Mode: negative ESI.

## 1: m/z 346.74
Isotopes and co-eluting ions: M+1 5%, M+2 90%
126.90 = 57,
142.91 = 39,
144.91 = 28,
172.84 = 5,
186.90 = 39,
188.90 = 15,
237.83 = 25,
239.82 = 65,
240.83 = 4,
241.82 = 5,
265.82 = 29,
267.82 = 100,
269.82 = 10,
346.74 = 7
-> Likely inorganic or metal-containing ion. A better scan would help confirm this. Estimated probability 0.78. tR 0.5 min.

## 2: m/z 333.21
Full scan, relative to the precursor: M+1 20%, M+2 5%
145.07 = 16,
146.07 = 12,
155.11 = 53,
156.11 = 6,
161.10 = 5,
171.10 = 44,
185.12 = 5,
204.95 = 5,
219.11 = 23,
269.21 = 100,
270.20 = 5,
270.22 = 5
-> Best ion formula, uncertain: C17H33O4S-. A better scan would help confirm this. Estimated probability 0.70. tR 5.4 min.

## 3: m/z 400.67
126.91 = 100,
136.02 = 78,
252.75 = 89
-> Likely inorganic or metal-containing ion. A better scan would help confirm this. Estimated probability 0.77. tR 5.6 min.

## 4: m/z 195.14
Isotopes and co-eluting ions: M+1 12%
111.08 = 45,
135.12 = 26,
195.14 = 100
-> Best ion formula, uncertain: C12H19O2-. A better scan would help confirm this. tR 6.0 min.

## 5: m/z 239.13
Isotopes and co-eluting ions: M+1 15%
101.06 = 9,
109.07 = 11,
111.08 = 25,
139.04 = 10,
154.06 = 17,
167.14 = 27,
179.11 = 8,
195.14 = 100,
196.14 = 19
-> Ion C13H19O4-, likely [M-H]- of C13H20O4; structure open. A better scan would help confirm this. Estimated probability 0.75. tR 6.0 min.

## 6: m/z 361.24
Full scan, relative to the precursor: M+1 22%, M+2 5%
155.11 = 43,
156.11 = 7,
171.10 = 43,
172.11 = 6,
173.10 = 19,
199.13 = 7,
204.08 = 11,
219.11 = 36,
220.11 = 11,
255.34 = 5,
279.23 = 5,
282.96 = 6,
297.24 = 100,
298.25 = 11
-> Best ion formula, uncertain: C19H37O4S-. A better scan would help confirm this. Estimated probability 0.70. tR 6.1 min.

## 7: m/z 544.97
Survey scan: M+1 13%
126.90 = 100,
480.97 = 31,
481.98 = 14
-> Likely inorganic or metal-containing ion. A better scan would help confirm this. Estimated probability 0.78. tR 6.6 min.

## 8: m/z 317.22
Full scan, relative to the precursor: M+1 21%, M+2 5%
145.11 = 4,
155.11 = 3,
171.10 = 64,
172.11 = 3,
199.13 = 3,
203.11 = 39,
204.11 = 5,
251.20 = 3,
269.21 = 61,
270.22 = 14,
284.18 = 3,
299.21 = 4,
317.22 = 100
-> Ion C17H33O3S-, likely [M-H]- of C17H34O3S; structure open. Class: Fatty Acyls. A better scan would help confirm this. Estimated probability 0.89. tR 6.9 min.
Structure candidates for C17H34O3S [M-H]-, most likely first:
  CCCCCCC(O)C(CCCCCCCC(=O)O)SC (in silico): 12%
  other: 88%

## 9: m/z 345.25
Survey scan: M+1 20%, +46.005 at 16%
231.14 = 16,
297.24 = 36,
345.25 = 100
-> Ion C19H37O3S-, likely [M-H]- of C19H38O3S; structure open. A better scan would help confirm this. Estimated probability 0.74. tR 7.5 min.

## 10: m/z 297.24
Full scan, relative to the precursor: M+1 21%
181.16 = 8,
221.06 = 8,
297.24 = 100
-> Ion formula C18H33O3-; adduct and structure open. A better scan would help confirm this. tR 7.6 min.

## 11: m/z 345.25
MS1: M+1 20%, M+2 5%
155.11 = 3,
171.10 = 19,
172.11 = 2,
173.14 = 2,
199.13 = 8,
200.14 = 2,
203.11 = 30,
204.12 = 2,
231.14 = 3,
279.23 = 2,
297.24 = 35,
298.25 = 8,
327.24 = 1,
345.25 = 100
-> Ion C19H37O3S-, likely [M-H]- of C19H38O3S; structure open. A better scan would help confirm this. Estimated probability 0.74. tR 7.6 min.

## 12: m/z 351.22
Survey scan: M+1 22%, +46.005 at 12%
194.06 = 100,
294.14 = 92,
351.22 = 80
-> Ion formula C20H31O5-; adduct and structure open. A better scan would help confirm this. Estimated probability 0.95. tR 7.8 min.
Structure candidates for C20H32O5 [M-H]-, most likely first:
  Levuglandin D2, CCCCCC(O)C=CC(C(C)=O)C(C=O)CC=CCCCC(=O)O: 22%
  other: 78%

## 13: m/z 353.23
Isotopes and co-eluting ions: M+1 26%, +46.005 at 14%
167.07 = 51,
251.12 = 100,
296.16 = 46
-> Best ion formula, uncertain: C20H33O5-. A better scan would help confirm this. tR 8.0 min.

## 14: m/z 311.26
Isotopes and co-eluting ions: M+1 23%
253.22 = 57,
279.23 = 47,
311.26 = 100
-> Ion formula C19H35O3-; adduct and structure open. A better scan would help confirm this. tR 8.3 min.

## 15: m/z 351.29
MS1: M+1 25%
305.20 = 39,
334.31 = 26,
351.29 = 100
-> Best ion formula, uncertain: C22H39O3-. A better scan would help confirm this. tR 8.8 min.

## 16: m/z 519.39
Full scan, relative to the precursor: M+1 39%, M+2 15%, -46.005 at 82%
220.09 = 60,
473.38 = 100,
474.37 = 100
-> Ion formula C28H55O8-; adduct and structure open. A better scan would help confirm this. tR 9.1 min.

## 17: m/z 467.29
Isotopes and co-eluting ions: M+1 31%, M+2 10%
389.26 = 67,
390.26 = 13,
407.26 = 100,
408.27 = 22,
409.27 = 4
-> Best ion formula, uncertain: C22H43O10-. Another ion of the same compound would help confirm this. Estimated probability 0.67. tR 9.1 min.

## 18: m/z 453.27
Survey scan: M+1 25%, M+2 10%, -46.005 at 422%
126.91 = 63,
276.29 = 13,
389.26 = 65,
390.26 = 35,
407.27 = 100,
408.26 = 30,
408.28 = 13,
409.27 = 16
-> Best ion formula, uncertain: C21H41O10-. Another ion of the same compound would help confirm this. tR 9.5 min.

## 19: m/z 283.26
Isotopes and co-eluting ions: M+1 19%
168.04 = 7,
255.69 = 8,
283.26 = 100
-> Ion formula C18H35O2-; adduct and structure open. A better scan would help confirm this. tR 9.6 min.

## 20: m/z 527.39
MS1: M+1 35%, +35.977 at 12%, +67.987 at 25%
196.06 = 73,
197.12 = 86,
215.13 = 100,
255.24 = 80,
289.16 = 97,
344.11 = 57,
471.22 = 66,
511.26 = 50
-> Ion formula C30H55O7-; adduct and structure open. A better scan would help confirm this. tR 9.8 min.

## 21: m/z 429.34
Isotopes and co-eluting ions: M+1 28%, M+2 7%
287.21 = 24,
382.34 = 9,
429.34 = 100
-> Ion formula C28H45O3-; adduct and structure open. A better scan would help confirm this. tR 9.9 min.

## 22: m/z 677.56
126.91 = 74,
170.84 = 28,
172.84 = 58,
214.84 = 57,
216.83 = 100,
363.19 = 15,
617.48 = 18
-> Likely inorganic or metal-containing ion. A better scan would help confirm this. Estimated probability 0.70. tR 11.1 min.

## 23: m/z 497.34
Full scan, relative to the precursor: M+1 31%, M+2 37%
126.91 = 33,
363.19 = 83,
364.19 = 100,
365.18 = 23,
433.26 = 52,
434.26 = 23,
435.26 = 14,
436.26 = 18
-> Ion formula C29H50ClO4-; adduct and structure open. Another ion of the same compound would help confirm this. tR 11.2 min.

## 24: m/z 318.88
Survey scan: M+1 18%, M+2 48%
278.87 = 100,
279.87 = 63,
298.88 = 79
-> Likely inorganic or metal-containing ion. A better scan would help confirm this. Estimated probability 0.78. tR 11.6 min.

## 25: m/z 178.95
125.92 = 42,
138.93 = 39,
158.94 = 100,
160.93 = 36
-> Likely inorganic or metal-containing ion. A better scan would help confirm this. Estimated probability 0.78. tR 11.6 min.

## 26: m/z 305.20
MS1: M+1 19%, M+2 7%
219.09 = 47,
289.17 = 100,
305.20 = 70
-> Best ion formula, uncertain: C15H29O6-. A better scan would help confirm this. Estimated probability 0.82. tR 14.3 min.
Structure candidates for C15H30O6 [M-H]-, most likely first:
  CCCCCCCCCOC1OC(CO)C(O)C(O)C1O: 10%
  other: 90%

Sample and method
Species: Asparagopsis taxiformis
Instrument: Bruker timsTOF
Sample metadata: time: Fall; material: gametophyte thalli; sampling year: 2021; fractiontype: D'; chromatography: Reversed phase; Phenomenex Kinetex C18 (50 x 2.1mm,1.7um); site: Shikmona
Study: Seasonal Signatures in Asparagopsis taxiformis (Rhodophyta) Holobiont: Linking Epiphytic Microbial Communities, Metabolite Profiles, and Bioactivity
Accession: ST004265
